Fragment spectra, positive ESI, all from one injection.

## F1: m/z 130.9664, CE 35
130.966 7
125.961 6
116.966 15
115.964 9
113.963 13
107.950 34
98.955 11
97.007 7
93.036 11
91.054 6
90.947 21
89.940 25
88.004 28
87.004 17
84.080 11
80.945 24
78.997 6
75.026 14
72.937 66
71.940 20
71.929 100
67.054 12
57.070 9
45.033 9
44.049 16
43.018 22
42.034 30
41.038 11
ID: Likely iron adduct ion: FeC2H5NO2+. (p = 0.97). tR 0.1 min.

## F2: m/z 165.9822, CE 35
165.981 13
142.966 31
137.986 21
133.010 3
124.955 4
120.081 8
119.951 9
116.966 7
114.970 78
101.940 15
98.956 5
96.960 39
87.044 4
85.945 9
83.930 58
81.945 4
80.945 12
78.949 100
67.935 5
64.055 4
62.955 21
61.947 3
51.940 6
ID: Likely inorganic or metal-containing ion. (p = 0.80). tR 0.1 min.

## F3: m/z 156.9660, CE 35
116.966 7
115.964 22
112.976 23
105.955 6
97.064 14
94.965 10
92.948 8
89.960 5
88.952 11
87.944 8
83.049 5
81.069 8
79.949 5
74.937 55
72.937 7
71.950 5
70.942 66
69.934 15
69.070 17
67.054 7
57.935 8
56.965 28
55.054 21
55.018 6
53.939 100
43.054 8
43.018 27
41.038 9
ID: Neutral losses: CO2 to 112.976. tR 0.1 min.

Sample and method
Organism or sample type: Homo sapiens
Acquired on: Thermo Orbitrap Fusion Lumos Tribrid
Material: bone marrow serum
Treatment: CD19 CAR T cell therapy
Time: day 28 after CAR T infusion
Clinical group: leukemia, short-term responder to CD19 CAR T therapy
Method: reversed-phase positive
This injection: sample source: Bone marrow serum
Data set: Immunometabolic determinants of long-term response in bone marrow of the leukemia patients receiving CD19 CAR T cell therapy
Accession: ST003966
